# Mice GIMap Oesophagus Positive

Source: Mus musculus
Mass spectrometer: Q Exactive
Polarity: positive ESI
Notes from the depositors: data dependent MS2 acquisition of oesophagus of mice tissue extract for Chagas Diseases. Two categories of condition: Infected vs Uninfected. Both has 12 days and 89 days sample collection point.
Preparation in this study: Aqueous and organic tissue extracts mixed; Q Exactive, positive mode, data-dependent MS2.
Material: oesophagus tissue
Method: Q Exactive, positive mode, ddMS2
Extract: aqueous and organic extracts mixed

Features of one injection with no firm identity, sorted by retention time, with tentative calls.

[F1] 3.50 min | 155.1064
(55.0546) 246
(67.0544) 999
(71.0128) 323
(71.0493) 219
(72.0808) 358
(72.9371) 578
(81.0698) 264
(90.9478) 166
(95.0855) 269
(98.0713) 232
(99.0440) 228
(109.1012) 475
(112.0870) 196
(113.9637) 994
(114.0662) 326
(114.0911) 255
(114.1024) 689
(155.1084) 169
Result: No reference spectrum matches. No confident formula. Mass differences fit CH2O2 to 109.1012, C4H8 to 99.0440, C2H4O2 to 95.0855. Small ions: 114.1024 C5H12N3+, 114.0911 C6H12NO+, 114.0662 C4H8N3O+, 112.0870 C5H10N3+, 109.1012 C8H13+, 99.0440 C5H7O2+, 98.0713 C4H8N3+, 95.0855 C7H11+, 81.0698 C6H9+, 71.0493 C4H7O+, 71.0128 C3H3O2+, 67.0544 C5H7+, 55.0546 C4H7+.

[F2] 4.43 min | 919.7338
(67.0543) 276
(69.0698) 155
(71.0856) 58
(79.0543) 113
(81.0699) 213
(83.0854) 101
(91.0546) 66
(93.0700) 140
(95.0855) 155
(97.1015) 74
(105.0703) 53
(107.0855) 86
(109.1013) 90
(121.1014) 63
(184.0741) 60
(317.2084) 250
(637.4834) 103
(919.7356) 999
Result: Best ion formula, uncertain: C57H100NaO7+.
Assigned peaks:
  67.0543 C5H7+
  69.0698 C5H9+
  71.0856 C5H11+
  79.0543 C6H7+
  81.0699 C6H9+
  83.0854 C6H11+
  91.0546 C7H7+
  93.0700 C7H9+
  95.0855 C7H11+
  97.1015 C7H13+
  105.0703 C8H9+
  107.0855 C8H11+
  109.1013 C8H13+
  121.1014 C9H13+
  317.2084 C18H30NaO3+
  637.4834 C41H65O5+
  919.7356 C57H100NaO7+ (precursor)

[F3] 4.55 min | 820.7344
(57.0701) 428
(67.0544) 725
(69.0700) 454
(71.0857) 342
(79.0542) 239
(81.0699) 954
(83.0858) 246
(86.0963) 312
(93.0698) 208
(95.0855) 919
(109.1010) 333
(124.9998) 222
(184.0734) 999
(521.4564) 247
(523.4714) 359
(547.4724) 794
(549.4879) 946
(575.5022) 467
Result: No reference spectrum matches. No confident formula. Small ions: 109.1010 C8H13+, 95.0855 C7H11+, 93.0698 C7H9+, 86.0963 C5H12N+, 83.0858 C6H11+, 81.0699 C6H9+, 79.0542 C6H7+, 71.0857 C5H11+, 69.0700 C5H9+, 67.0544 C5H7+, 57.0701 C4H9+.

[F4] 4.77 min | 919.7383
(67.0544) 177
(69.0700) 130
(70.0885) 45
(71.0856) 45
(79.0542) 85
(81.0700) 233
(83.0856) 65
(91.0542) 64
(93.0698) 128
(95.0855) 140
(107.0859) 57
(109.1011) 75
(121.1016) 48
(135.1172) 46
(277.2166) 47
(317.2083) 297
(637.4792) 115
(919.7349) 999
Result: Best ion formula, uncertain: C57H100NaO7+.
Assigned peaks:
  67.0544 C5H7+
  69.0700 C5H9+
  71.0856 C5H11+
  79.0542 C6H7+
  81.0700 C6H9+
  83.0856 C6H11+
  91.0542 C7H7+
  93.0698 C7H9+
  95.0855 C7H11+
  107.0859 C8H11+
  109.1011 C8H13+
  121.1016 C9H13+
  135.1172 C10H15+
  277.2166 C18H29O2+
  317.2083 C18H30NaO3+
  637.4792 C39H66NaO5+
  919.7349 C57H100NaO7+ (precursor)

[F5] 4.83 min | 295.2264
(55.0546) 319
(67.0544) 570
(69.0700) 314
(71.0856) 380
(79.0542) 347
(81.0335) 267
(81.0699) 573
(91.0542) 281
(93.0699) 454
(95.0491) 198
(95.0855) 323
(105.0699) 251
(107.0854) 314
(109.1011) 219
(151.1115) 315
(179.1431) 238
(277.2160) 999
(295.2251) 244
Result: Ion C18H31O3+, likely [M+H]+ of C18H30O3; structure open. Class: Fatty Acyls. Confidence 0.98.
Assigned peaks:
  55.0546 C4H7+
  67.0544 C5H7+
  69.0700 C5H9+
  71.0856 C5H11+
  79.0542 C6H7+
  81.0335 C5H5O+
  81.0699 C6H9+
  91.0542 C7H7+
  93.0699 C7H9+
  95.0491 C6H7O+
  95.0855 C7H11+
  105.0699 C8H9+
  107.0854 C8H11+
  109.1011 C8H13+
  151.1115 C10H15O+
  179.1431 C12H19O+
  277.2160 C18H29O2+
  295.2251 C18H31O3+ (precursor)

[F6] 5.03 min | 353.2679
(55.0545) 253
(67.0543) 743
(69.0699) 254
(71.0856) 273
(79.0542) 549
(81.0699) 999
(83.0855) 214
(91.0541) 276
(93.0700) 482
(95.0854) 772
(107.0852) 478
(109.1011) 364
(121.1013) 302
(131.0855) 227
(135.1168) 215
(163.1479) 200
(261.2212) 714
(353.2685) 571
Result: Tentatively the lipid MG 18:3 (C21H36O4, [M+H]+). Confidence 0.56.
Assigned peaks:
  55.0545 C4H7+
  67.0543 C5H7+
  69.0699 C5H9+
  71.0856 C5H11+
  79.0542 C6H7+
  81.0699 C6H9+
  83.0855 C6H11+
  91.0541 C7H7+
  93.0700 C7H9+
  95.0854 C7H11+
  107.0852 C8H11+
  109.1011 C8H13+
  121.1013 C9H13+
  131.0855 C10H11+
  135.1168 C10H15+
  163.1479 C12H19+
  261.2212 C18H29O+
  353.2685 C21H37O4+ (precursor)

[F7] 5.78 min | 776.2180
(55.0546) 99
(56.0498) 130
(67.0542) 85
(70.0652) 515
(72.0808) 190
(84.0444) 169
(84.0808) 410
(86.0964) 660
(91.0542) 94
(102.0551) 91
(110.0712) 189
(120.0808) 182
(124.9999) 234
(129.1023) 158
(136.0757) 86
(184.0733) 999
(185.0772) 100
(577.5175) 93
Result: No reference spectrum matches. No confident formula. Small ions: 136.0757 C8H10NO+, 129.1023 C6H13N2O+, 120.0808 C8H10N+, 110.0712 C5H8N3+, 102.0551 C4H8NO2+, 91.0542 C7H7+, 86.0964 C5H12N+, 84.0808 C5H10N+, 84.0444 C4H6NO+, 72.0808 C4H10N+, 70.0652 C4H8N+, 67.0542 C5H7+, 56.0498 C3H6N+, 55.0546 C4H7+. Often a marker: 120.0808 (phenylalanine immonium), 110.0712 (histidine immonium), 84.0808 (lysine or pipecolate immonium); isomers are possible.

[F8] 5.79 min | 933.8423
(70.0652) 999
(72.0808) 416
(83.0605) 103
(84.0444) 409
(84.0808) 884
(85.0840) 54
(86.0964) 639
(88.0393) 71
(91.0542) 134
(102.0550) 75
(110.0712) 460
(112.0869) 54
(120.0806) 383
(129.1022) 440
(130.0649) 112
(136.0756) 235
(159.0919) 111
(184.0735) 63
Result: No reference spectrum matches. No confident formula. Small ions: 159.0919 C10H11N2+, 136.0756 C8H10NO+, 130.0649 C9H8N+, 129.1022 C6H13N2O+, 120.0806 C8H10N+, 112.0869 C5H10N3+, 110.0712 C5H8N3+, 102.0550 C4H8NO2+, 91.0542 C7H7+, 88.0393 C3H6NO2+, 86.0964 C5H12N+, 84.0808 C5H10N+, 84.0444 C4H6NO+, 83.0605 C4H7N2+, 72.0808 C4H10N+, 70.0652 C4H8N+. Often a marker: 136.0756 (tyrosine immonium), 120.0806 (phenylalanine immonium), 110.0712 (histidine immonium); isomers are possible.

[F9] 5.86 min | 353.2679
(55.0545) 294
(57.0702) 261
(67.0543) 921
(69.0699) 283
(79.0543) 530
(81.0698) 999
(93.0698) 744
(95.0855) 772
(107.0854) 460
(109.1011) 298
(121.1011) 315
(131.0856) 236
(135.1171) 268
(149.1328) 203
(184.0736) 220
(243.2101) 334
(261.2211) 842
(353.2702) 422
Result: Tentatively the lipid MG 18:3 (C21H36O4, [M+H]+). Confidence 0.57.
Assigned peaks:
  55.0545 C4H7+
  57.0702 C4H9+
  67.0543 C5H7+
  69.0699 C5H9+
  79.0543 C6H7+
  81.0698 C6H9+
  93.0698 C7H9+
  95.0855 C7H11+
  107.0854 C8H11+
  109.1011 C8H13+
  121.1011 C9H13+
  131.0856 C10H11+
  135.1171 C10H15+
  149.1328 C11H17+
  184.0736 C9H12O4+•
  243.2101 C18H27+
  261.2211 C18H29O+
  353.2702 C21H37O4+ (precursor)

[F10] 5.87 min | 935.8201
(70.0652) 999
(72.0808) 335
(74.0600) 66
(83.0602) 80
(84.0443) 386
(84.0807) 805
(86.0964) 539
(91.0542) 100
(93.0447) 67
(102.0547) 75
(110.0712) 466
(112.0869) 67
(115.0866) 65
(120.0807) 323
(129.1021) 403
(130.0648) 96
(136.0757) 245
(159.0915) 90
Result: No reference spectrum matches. No confident formula. Small ions: 159.0915 C10H11N2+, 136.0757 C8H10NO+, 130.0648 C9H8N+, 129.1021 C6H13N2O+, 120.0807 C8H10N+, 115.0866 C5H11N2O+, 112.0869 C5H10N3+, 110.0712 C5H8N3+, 102.0547 C4H8NO2+, 93.0447 C5H5N2+, 91.0542 C7H7+, 86.0964 C5H12N+, 84.0807 C5H10N+, 84.0443 C4H6NO+, 83.0602 C4H7N2+, 74.0600 C3H8NO+, 72.0808 C4H10N+, 70.0652 C4H8N+. Often a marker: 136.0757 (tyrosine immonium), 120.0807 (phenylalanine immonium), 110.0712 (histidine immonium); isomers are possible.

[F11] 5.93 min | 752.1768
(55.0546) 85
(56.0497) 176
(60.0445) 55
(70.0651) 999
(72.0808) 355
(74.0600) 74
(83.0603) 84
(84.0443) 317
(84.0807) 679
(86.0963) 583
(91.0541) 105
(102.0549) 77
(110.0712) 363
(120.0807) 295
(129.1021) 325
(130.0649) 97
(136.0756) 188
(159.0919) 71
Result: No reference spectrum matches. No confident formula. Small ions: 159.0919 C10H11N2+, 136.0756 C8H10NO+, 130.0649 C9H8N+, 129.1021 C6H13N2O+, 120.0807 C8H10N+, 110.0712 C5H8N3+, 102.0549 C4H8NO2+, 91.0541 C7H7+, 86.0963 C5H12N+, 84.0807 C5H10N+, 84.0443 C4H6NO+, 83.0603 C4H7N2+, 74.0600 C3H8NO+, 72.0808 C4H10N+, 70.0651 C4H8N+, 60.0445 C2H6NO+, 56.0497 C3H6N+, 55.0546 C4H7+. Often a marker: 136.0756 (tyrosine immonium), 120.0807 (phenylalanine immonium), 110.0712 (histidine immonium); isomers are possible.

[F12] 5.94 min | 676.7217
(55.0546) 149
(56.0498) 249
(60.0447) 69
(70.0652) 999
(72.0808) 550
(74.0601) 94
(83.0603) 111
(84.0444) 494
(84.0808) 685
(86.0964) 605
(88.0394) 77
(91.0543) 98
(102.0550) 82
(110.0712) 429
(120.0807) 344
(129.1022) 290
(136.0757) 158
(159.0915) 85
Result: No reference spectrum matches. No confident formula. Small ions: 159.0915 C10H11N2+, 136.0757 C8H10NO+, 129.1022 C6H13N2O+, 120.0807 C8H10N+, 110.0712 C5H8N3+, 102.0550 C4H8NO2+, 91.0543 C7H7+, 88.0394 C3H6NO2+, 86.0964 C5H12N+, 84.0808 C5H10N+, 84.0444 C4H6NO+, 83.0603 C4H7N2+, 74.0601 C3H8NO+, 72.0808 C4H10N+, 70.0652 C4H8N+, 60.0447 C2H6NO+, 56.0498 C3H6N+, 55.0546 C4H7+. Often a marker: 136.0757 (tyrosine immonium), 120.0807 (phenylalanine immonium), 110.0712 (histidine immonium); isomers are possible.

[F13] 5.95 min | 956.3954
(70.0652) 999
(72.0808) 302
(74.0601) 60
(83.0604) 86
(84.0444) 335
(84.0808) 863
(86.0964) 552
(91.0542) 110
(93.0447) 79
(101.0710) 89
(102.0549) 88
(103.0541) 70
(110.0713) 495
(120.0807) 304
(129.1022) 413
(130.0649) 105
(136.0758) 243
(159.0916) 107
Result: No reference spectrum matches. No confident formula. Small ions: 159.0916 C10H11N2+, 136.0758 C8H10NO+, 130.0649 C9H8N+, 129.1022 C6H13N2O+, 120.0807 C8H10N+, 110.0713 C5H8N3+, 103.0541 C8H7+, 102.0549 C4H8NO2+, 101.0710 C4H9N2O+, 93.0447 C5H5N2+, 91.0542 C7H7+, 86.0964 C5H12N+, 84.0808 C5H10N+, 84.0444 C4H6NO+, 83.0604 C4H7N2+, 74.0601 C3H8NO+, 72.0808 C4H10N+, 70.0652 C4H8N+. Often a marker: 136.0758 (tyrosine immonium), 120.0807 (phenylalanine immonium), 110.0713 (histidine immonium); isomers are possible.

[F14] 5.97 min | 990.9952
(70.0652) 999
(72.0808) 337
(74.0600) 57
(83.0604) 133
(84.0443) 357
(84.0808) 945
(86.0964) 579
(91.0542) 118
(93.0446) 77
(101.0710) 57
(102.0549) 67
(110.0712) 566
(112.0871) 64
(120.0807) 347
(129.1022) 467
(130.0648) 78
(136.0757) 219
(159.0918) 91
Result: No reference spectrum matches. No confident formula. Small ions: 159.0918 C10H11N2+, 136.0757 C8H10NO+, 130.0648 C9H8N+, 129.1022 C6H13N2O+, 120.0807 C8H10N+, 112.0871 C5H10N3+, 110.0712 C5H8N3+, 102.0549 C4H8NO2+, 101.0710 C4H9N2O+, 93.0446 C5H5N2+, 91.0542 C7H7+, 86.0964 C5H12N+, 84.0808 C5H10N+, 84.0443 C4H6NO+, 83.0604 C4H7N2+, 74.0600 C3H8NO+, 72.0808 C4H10N+, 70.0652 C4H8N+. Often a marker: 136.0757 (tyrosine immonium), 120.0807 (phenylalanine immonium), 110.0712 (histidine immonium); isomers are possible.

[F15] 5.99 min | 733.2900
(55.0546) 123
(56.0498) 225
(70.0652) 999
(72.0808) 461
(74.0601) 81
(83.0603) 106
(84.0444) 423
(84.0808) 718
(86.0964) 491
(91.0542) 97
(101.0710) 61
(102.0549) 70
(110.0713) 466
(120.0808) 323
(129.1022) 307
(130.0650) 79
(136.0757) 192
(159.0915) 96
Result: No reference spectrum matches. No confident formula. Small ions: 159.0915 C10H11N2+, 136.0757 C8H10NO+, 130.0650 C9H8N+, 129.1022 C6H13N2O+, 120.0808 C8H10N+, 110.0713 C5H8N3+, 102.0549 C4H8NO2+, 101.0710 C4H9N2O+, 91.0542 C7H7+, 86.0964 C5H12N+, 84.0808 C5H10N+, 84.0444 C4H6NO+, 83.0603 C4H7N2+, 74.0601 C3H8NO+, 72.0808 C4H10N+, 70.0652 C4H8N+, 56.0498 C3H6N+, 55.0546 C4H7+. Often a marker: 136.0757 (tyrosine immonium), 120.0808 (phenylalanine immonium), 110.0713 (histidine immonium); isomers are possible.
